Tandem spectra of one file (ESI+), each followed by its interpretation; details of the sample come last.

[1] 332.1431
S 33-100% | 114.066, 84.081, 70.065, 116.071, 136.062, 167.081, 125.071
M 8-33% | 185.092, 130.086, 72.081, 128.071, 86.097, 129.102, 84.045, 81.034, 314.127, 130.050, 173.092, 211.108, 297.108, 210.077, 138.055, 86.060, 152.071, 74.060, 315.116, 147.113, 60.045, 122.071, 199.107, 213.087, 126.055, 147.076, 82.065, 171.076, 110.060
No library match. Tentative formulas, best first: C11H23N3NaO7+ (score 0.38, explains 96%); C13H22N3O7+ (score 0.15, explains 90%). Mass differences fit NH3 to 315.116, H2O + NH3 to 297.108. Fragments with one fitting formula: 171.076 C7H11N2O3+, 147.113 C6H15N2O2+, 147.076 C5H11N2O3+, 130.050 C5H8NO3+, 116.071 C5H10NO2+, 86.097 C5H12N+, 86.060 C4H8NO+, 84.081 C5H10N+, 84.045 C4H6NO+, 82.065 C5H8N+, 74.060 C3H8NO+, 72.081 C4H10N+, 70.065 C4H8N+, 60.045 C2H6NO+. Often a marker: 86.097 (leucine or isoleucine immonium), 84.081 (lysine or pipecolate immonium), 84.045 (glutamate or glutamine fragment); isomers are possible. Eluted at 0.4 min.

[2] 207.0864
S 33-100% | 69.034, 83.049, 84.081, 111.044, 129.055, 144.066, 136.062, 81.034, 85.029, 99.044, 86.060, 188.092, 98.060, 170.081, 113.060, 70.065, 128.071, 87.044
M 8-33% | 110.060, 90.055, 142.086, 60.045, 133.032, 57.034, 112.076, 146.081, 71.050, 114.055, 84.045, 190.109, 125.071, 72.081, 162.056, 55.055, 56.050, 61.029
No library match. Formula: undetermined. Mass differences fit C6H10O4 to 61.029. Fragments with one fitting formula: 146.081 C6H12NO3+, 144.066 C6H10NO3+, 114.055 C5H8NO2+, 90.055 C3H8NO2+, 87.044 C4H7O2+, 86.060 C4H8NO+, 85.029 C4H5O2+, 84.081 C5H10N+, 84.045 C4H6NO+, 72.081 C4H10N+, 71.050 C4H7O+, 70.065 C4H8N+, 61.029 C2H5O2+, 60.045 C2H6NO+, 57.034 C3H5O+, 56.050 C3H6N+, 55.055 C4H7+. Often a marker: 84.081 (lysine or pipecolate immonium), 84.045 (glutamate or glutamine fragment), 70.065 (proline immonium); isomers are possible. Eluted at 0.4 min.

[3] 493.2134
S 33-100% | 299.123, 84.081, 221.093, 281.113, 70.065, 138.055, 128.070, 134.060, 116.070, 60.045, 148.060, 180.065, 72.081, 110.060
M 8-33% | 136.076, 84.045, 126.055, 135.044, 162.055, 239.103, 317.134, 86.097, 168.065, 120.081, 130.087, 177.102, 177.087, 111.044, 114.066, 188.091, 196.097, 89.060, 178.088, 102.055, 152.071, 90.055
[M+H]+ of C19H32N4O11; a weak lead is (NAM)-Aq, CC(=O)NC1C(O)OC(CO)C(O)C1OC(C)C(=O)NC(C)C(=O)NC(CCC(=O)O)C(N)=O or something close to it. Eluted at 0.6 min.
Peaks: 60.045 C2H6NO+; 70.065 C4H8N+; 72.081 C4H10N+; 84.045 C4H6NO+; 84.081 C5H10N+; 86.097 C5H12N+; 89.060 C4H9O2+; 90.055 C3H8NO2+; 102.055 C4H8NO2+; 110.060 C6H8NO+; 111.044 C6H7O2+; 114.066 C4H8N3O+; 116.070 C5H10NO2+; 120.081 C8H10N+; 126.055 C6H8NO2+; 128.070 C6H10NO2+; 130.087 C6H12NO2+; 134.060 C8H8NO+; 135.044 C8H7O2+; 136.076 C8H10NO+; 138.055 C7H8NO2+; 148.060 C5H10NO4+; 152.071 C8H10NO2+; 162.055 C9H8NO2+; 168.065 C8H10NO3+; 177.087 C6H13N2O4+; 177.102 C10H13N2O+; 180.065 C9H10NO3+; 188.091 C8H14NO4+; 196.097 C10H14NO3+; 221.093 C11H13N2O3+; 239.103 C11H15N2O4+; 281.113 C13H17N2O5+; 299.123 C13H19N2O6+; 317.134 C13H21N2O7+
Ranked candidates for C19H32N4O11 [M+H]+: (NAM)-Aq, CC(=O)NC1C(O)OC(CO)C(O)C1OC(C)C(=O)NC(C)C(=O)NC(CCC(=O)O)C(N)=O, p=0.36; other, p=0.64

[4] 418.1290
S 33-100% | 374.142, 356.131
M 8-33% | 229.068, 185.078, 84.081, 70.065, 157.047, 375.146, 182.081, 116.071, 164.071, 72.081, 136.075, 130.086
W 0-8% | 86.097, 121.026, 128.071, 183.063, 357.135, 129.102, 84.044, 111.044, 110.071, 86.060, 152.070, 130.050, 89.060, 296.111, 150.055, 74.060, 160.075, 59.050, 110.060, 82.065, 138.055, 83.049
Ion formula probably C15H25NNaO11+. This ion alone may not settle the call. Eluted at 0.5 min.
Peaks: 70.065 C4H8N+; 72.081 C4H10N+; 74.060 C3H8NO+; 84.044 C4H6NO+; 84.081 C5H10N+; 86.060 C4H8NO+; 86.097 C5H12N+; 89.060 C4H9O2+; 111.044 C6H7O2+; 116.071 C5H10NO2+; 121.026 C5H6NaO2+; 128.071 C6H10NO2+; 130.050 C5H8NO3+; 130.086 C6H12NO2+; 136.075 C8H10NO+; 150.055 C8H8NO2+; 152.070 C8H10NO2+; 157.047 C5H10NaO4+; 164.071 C9H10NO2+; 182.081 C9H12NO3+; 183.063 C7H12NaO4+; 185.078 C7H14NaO4+; 229.068 C8H14NaO6+; 296.111 C12H19NNaO6+; 356.131 C14H23NNaO8+; 374.142 C14H25NNaO9+

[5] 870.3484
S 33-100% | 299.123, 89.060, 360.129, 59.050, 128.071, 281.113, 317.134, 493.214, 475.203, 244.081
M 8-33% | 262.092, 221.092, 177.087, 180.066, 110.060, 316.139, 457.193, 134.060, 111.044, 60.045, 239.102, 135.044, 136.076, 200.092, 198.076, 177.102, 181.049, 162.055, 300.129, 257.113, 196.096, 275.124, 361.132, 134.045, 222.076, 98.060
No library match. Formula: undetermined. Fragments with one fitting formula: 89.060 C4H9O2+, 60.045 C2H6NO+, 59.050 C3H7O+. Often a marker: 89.060 (polyethylene glycol unit); isomers are possible. Eluted at 0.5 min.

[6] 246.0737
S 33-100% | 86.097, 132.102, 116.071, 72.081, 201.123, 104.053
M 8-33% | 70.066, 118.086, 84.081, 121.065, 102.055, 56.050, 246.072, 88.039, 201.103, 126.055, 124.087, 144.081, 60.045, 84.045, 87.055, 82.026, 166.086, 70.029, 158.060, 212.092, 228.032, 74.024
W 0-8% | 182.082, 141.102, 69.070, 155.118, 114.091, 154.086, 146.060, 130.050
Ion formula probably C11H13NNaO4+. Eluted at 0.7 min.

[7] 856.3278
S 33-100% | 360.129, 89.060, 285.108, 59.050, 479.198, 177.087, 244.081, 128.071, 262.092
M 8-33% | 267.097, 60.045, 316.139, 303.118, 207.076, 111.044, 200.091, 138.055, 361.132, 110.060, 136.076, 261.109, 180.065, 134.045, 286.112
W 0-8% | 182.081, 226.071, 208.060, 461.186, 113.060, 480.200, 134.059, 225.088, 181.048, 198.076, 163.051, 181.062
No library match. Formula: undetermined. Fragments with one fitting formula: 89.060 C4H9O2+, 60.045 C2H6NO+, 59.050 C3H7O+. Often a marker: 89.060 (polyethylene glycol unit); isomers are possible. Eluted at 0.5 min.

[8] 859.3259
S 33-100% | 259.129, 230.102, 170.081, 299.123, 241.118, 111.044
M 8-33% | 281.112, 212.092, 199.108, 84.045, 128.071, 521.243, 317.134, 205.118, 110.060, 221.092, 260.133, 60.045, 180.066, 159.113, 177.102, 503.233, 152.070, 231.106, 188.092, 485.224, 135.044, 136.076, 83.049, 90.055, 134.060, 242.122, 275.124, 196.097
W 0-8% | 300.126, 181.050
Ion formula probably C32H52N8NaO18+. This ion alone may not settle the call. Eluted at 0.6 min.
Peaks: 60.045 C2H6NO+; 83.049 C5H7O+; 84.045 C4H6NO+; 90.055 C3H8NO2+; 110.060 C6H8NO+; 111.044 C6H7O2+; 128.071 C6H10NO2+; 134.060 C8H8NO+; 135.044 C8H7O2+; 136.076 C8H10NO+; 152.070 C8H10NO2+; 159.113 C7H15N2O2+; 170.081 C8H12NO3+; 177.102 C10H13N2O+; 180.066 C9H10NO3+; 196.097 C10H14NO3+; 199.108 C9H15N2O3+

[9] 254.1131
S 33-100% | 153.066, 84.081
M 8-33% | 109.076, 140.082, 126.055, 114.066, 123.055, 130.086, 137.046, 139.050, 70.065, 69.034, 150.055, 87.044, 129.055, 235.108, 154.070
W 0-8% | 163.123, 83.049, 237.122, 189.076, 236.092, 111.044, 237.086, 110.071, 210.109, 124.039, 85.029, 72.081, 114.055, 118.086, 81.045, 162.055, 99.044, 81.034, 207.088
Ion formula probably C11H16N3O4+. Eluted at 0.4 min.
Peaks: 69.034 C4H5O+; 70.065 C4H8N+; 72.081 C4H10N+; 81.045 C4H5N2+; 83.049 C5H7O+; 84.081 C5H10N+; 85.029 C4H5O2+; 87.044 C4H7O2+; 99.044 C5H7O2+; 109.076 C6H9N2+; 110.071 C5H8N3+; 111.044 C6H7O2+; 114.055 C5H8NO2+; 114.066 C4H8N3O+; 118.086 C5H12NO2+; 123.055 C6H7N2O+; 124.039 C6H6NO2+; 126.055 C6H8NO2+; 129.055 C6H9O3+; 130.086 C6H12NO2+; 139.050 C6H7N2O2+; 140.082 C6H10N3O+; 150.055 C8H8NO2+; 153.066 C7H9N2O2+; 162.055 C9H8NO2+; 163.123 C10H15N2+; 237.086 C11H13N2O4+

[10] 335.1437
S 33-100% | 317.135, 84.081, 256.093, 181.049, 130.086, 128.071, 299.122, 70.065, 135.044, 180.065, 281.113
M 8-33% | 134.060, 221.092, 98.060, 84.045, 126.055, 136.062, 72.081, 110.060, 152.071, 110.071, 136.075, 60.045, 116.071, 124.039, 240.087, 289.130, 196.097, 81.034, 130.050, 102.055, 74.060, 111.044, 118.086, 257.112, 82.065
Ion formula probably C13H23N2O8+. This ion alone may not settle the call. Eluted at 0.3 min.
Peaks: 60.045 C2H6NO+; 70.065 C4H8N+; 72.081 C4H10N+; 74.060 C3H8NO+; 81.034 C5H5O+; 82.065 C5H8N+; 84.045 C4H6NO+; 84.081 C5H10N+; 98.060 C5H8NO+; 102.055 C4H8NO2+; 110.060 C6H8NO+; 111.044 C6H7O2+; 116.071 C5H10NO2+; 118.086 C5H12NO2+; 124.039 C6H6NO2+; 126.055 C6H8NO2+; 128.071 C6H10NO2+; 130.050 C5H8NO3+; 130.086 C6H12NO2+; 134.060 C8H8NO+; 135.044 C8H7O2+; 136.075 C8H10NO+; 152.071 C8H10NO2+; 180.065 C9H10NO3+; 181.049 C9H9O4+; 196.097 C10H14NO3+; 221.092 C11H13N2O3+; 240.087 C11H14NO5+; 256.093 C12H16O6+•; 257.112 C11H17N2O5+; 281.113 C13H17N2O5+; 299.122 C13H19N2O6+; 317.135 C13H21N2O7+

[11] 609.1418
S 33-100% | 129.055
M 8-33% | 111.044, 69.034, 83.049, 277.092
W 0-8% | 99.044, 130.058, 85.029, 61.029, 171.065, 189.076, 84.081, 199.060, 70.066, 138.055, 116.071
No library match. Tentative formulas, best first: C22H29N2O18+ (score 0.13, explains 95%). Fragments with one fitting formula: 69.034 C4H5O+. Eluted at 0.5 min.

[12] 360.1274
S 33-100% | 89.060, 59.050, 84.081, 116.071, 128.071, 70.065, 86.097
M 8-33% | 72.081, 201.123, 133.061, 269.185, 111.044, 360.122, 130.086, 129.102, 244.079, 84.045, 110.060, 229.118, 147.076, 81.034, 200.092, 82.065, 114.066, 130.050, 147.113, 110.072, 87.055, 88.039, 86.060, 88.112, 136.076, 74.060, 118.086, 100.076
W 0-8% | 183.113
Ion formula probably C15H22NO9+. This ion alone may not settle the call. Eluted at 0.5 min.
Peaks: 59.050 C3H7O+; 70.065 C4H8N+; 72.081 C4H10N+; 74.060 C3H8NO+; 81.034 C5H5O+; 82.065 C5H8N+; 84.045 C4H6NO+; 84.081 C5H10N+; 86.060 C4H8NO+; 86.097 C5H12N+; 88.039 C3H6NO2+; 88.112 C5H14N+; 89.060 C4H9O2+; 100.076 C5H10NO+; 110.060 C6H8NO+; 111.044 C6H7O2+; 116.071 C5H10NO2+; 118.086 C5H12NO2+; 128.071 C6H10NO2+; 130.050 C5H8NO3+; 130.086 C6H12NO2+; 136.076 C8H10NO+; 200.092 C9H14NO4+

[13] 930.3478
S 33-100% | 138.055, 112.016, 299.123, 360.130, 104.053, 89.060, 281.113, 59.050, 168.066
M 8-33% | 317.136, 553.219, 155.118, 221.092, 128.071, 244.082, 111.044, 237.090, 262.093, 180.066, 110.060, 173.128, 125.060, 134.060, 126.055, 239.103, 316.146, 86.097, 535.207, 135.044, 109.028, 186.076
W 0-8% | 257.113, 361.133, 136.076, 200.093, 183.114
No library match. Formula: undetermined. Fragments with one fitting formula: 168.066 C8H10NO3+, 89.060 C4H9O2+, 86.097 C5H12N+, 59.050 C3H7O+. Often a marker: 89.060 (polyethylene glycol unit); isomers are possible. Eluted at 0.6 min.

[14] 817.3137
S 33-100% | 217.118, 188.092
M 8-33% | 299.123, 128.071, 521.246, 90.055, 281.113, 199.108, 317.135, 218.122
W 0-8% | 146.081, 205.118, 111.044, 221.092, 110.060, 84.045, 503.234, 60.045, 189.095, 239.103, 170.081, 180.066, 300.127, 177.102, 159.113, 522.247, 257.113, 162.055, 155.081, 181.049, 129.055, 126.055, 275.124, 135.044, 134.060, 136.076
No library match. Formula: undetermined. Fragments with one fitting formula: 146.081 C6H12NO3+, 90.055 C3H8NO2+, 84.045 C4H6NO+, 60.045 C2H6NO+. Eluted at 0.5 min.

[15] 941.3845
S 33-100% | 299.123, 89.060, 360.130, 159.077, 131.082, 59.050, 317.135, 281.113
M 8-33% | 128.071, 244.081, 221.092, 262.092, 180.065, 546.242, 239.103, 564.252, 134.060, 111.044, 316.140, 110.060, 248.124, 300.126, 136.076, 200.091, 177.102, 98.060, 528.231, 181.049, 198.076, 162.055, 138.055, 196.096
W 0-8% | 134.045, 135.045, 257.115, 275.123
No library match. Formula: undetermined. Fragments with one fitting formula: 89.060 C4H9O2+, 59.050 C3H7O+. Often a marker: 89.060 (polyethylene glycol unit); isomers are possible. Eluted at 0.7 min.

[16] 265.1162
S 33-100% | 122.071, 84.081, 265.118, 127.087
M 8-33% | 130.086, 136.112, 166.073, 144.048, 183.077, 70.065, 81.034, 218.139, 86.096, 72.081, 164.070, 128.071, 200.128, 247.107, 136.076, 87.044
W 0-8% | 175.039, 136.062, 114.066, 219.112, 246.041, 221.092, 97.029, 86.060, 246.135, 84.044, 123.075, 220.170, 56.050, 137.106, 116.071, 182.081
Ion formula probably C13H17N2O4+. A better scan would help confirm this. Eluted at 0.5 min.
Peaks: 56.050 C3H6N+; 70.065 C4H8N+; 72.081 C4H10N+; 81.034 C5H5O+; 84.044 C4H6NO+; 84.081 C5H10N+; 86.060 C4H8NO+; 86.096 C5H12N+; 87.044 C4H7O2+; 97.029 C5H5O2+; 116.071 C5H10NO2+; 127.087 C6H11N2O+; 128.071 C6H10NO2+; 130.086 C6H12NO2+; 136.076 C8H10NO+; 136.112 C9H14N+; 137.106 C8H13N2+; 164.070 C9H10NO2+; 175.039 C10H7O3+; 182.081 C9H12NO3+; 183.077 C8H11N2O3+; 219.112 C12H15N2O2+; 221.092 C11H13N2O3+; 247.107 C13H15N2O3+; 265.118 C13H17N2O4+ precursor

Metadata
Organism: Mus musculus
Instrument: Q Exactive
Study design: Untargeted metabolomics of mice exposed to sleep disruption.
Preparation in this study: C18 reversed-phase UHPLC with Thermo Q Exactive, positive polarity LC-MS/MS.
This injection: treatment: sleep disruption (group not specified); strain: C57BL/6N; method: C18 reversed-phase UHPLC, positive mode, Q Exactive
Dataset: ONR MouseStudy
Keywords: Sleep disruption
